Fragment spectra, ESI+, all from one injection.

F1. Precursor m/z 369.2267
{"m_z": [137.1319, 95.0856, 123.1168, 109.1013, 135.1170, 193.1950, 119.0852, 105.0698, 97.1012, 121.1004, 191.1788, 107.0848, 147.1152, 93.0695], "intensity": [1000, 914, 875, 848, 461, 442, 418, 396, 376, 375, 333, 328, 328, 309], "ion": ["C10H17+", "C7H11+", "C9H15+", "C8H13+", "C10H15+", "C14H25+", "C9H11+", "C8H9+", "C7H13+", "C9H13+", "C14H23+", "C8H11+", "", "C7H9+"]}
Annotation: Likely formula C20H32O6 ([M+H]+, ion C20H33O6+). A better scan would help confirm this. Retention 2.9 min.

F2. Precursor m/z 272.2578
{"m_z": [133.1011, 131.0845, 173.1324, 159.1171, 109.1011, 117.0690, 107.0865, 185.1331, 143.0858, 147.1169, 134.1030, 105.0695, 119.0859, 95.0847], "intensity": [1000, 228, 221, 142, 120, 115, 109, 104, 101, 85, 84, 82, 53, 45], "ion": ["C10H13+", "", "", "", "C8H13+", "", "", "", "", "C11H15+", "", "C8H9+", "C9H11+", "C7H11+"]}
Annotation: Ion formula probably C16H34NO2+. Retention 3.1 min.

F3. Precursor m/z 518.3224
{"m_z": [184.0731, 457.2314, 104.1068, 146.9821, 264.2662, 311.2559, 458.2343, 124.9993, 185.0764, 518.3228], "intensity": [1000, 282, 172, 117, 87, 84, 77, 68, 61, 59], "ion": ["C5H15NO4P+", "", "C5H14NO+", "", "", "C19H35O3+", "", "C2H6O4P+", "", "C26H49NO7P+ (precursor)"]}
Annotation: Probably LPC 18:3, C26H48NO7P, as [M+H]+. Retention 3.2 min.

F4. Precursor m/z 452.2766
{"m_z": [184.0730, 104.1075, 282.2782, 124.9999, 240.1011, 311.2554, 181.0250, 166.0635, 155.0064, 283.2807, 86.0974, 280.2578, 312.2577, 98.9829], "intensity": [1000, 579, 446, 351, 333, 308, 297, 160, 152, 144, 122, 119, 110, 95], "ion": ["C5H15NO4P+", "C5H14NO+", "C18H36NO+", "C2H6O4P+", "", "C19H35O3+", "C5H10O5P+", "C5H13NO3P+", "", "", "C5H12N+", "", "", "H4O4P+"]}
Annotation: Ion formula probably C21H43NO7P+. Class: Glycerophospholipids. Retention 3.2 min.

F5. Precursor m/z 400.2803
{"m_z": [133.0609, 173.0551, 211.2043, 87.0559, 268.2278, 109.1004, 116.0339, 127.0505, 155.0447, 145.0613, 190.0805, 212.2085, 134.0646, 95.0854], "intensity": [1000, 546, 486, 314, 199, 186, 179, 166, 117, 111, 108, 100, 97, 92], "ion": ["C4H9N2O3+", "C6H9N2O4+", "C14H27O+", "C3H7N2O+", "C16H30NO2+", "C8H13+", "C4H6NO3+", "C5H7N2O2+", "C6H7N2O3+", "C5H9N2O3+", "", "", "", "C7H11+"]}
Annotation: Tentatively CCCCCCCCCCCCCC(=O)NCC(=O)NC(CC(N)=O)C(=O)O or a related isomer (C20H37N3O5, [M+H]+). Class: Carboxylic acids and derivatives. Retention 3.2 min.
Possible structures for C20H37N3O5 [M+H]+ (probability): CCCCCCCCCCCCCC(=O)NCC(=O)NC(CC(N)=O)C(=O)O, p=66% | something else, p=34%

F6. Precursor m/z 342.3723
{"m_z": [342.3726, 186.2224, 202.2162, 203.2233, 187.2236, 184.2023, 137.0635, 323.2365, 91.0563, 85.0257, 308.2902, 315.1534, 200.2031, 82.0629], "intensity": [1000, 190, 161, 39, 39, 27, 25, 25, 24, 23, 23, 23, 22, 20], "ion": ["C22H48NO+ (precursor)", "C12H28N+", "C12H28NO+", "", "", "", "", "", "", "", "", "", "", ""]}
Annotation: Ion formula probably C22H48NO+. Class: Organonitrogen compounds. Retention 3.3 min.
Possible structures for C22H48NO [M]+ (probability): decyl-(2-hydroxydecyl)-dimethylazanium, CCCCCCCCCC[N+](C)(C)CC(O)CCCCCCCC, p=14% | decyl-dimethyl-(nonoxymethyl)azanium, CCCCCCCCCC[N+](C)(C)COCCCCCCCCC, p=6% | decoxy-decyl-dimethylazanium, CCCCCCCCCCO[N+](C)(C)CCCCCCCCCC, p=3% | something else, p=77%

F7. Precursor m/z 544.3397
{"m_z": [184.0737, 483.2487, 104.1066, 185.0800, 146.9815, 484.2480, 124.9975, 337.2772], "intensity": [1000, 171, 107, 68, 63, 63, 48, 41], "ion": ["C5H15NO4P+", "", "C5H14NO+", "", "", "", "", ""]}
Annotation: Likely formula C28H50NO7P ([M+H]+, ion C28H51NO7P+). Class: Glycerophospholipids. A better scan would help confirm this. Retention 3.4 min.

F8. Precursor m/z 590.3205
{"m_z": [531.2477, 104.1073, 146.9822, 532.2512, 385.2750, 533.2548, 176.9892, 407.2568, 487.2235, 86.0997, 184.0729, 590.3243, 147.0779, 211.1504], "intensity": [1000, 479, 310, 258, 99, 94, 88, 85, 83, 78, 74, 63, 60, 59], "ion": ["C27H41NaO7P+", "C5H14NO+", "C2H5NaO4P+", "", "", "", "", "", "", "", "", "C30H50NNaO7P+ (precursor)", "C8H12NaO+", ""]}
Annotation: A weak lead: LPC 22:6, C30H50NO7P, [M+Na]+. Retention 3.4 min.

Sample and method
Sample origin: Mus musculus
Mass spectrometer: impact
Sample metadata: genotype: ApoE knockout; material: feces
Dataset: ApoE-Knockout Mice Hypoxia Antibiotics
Repository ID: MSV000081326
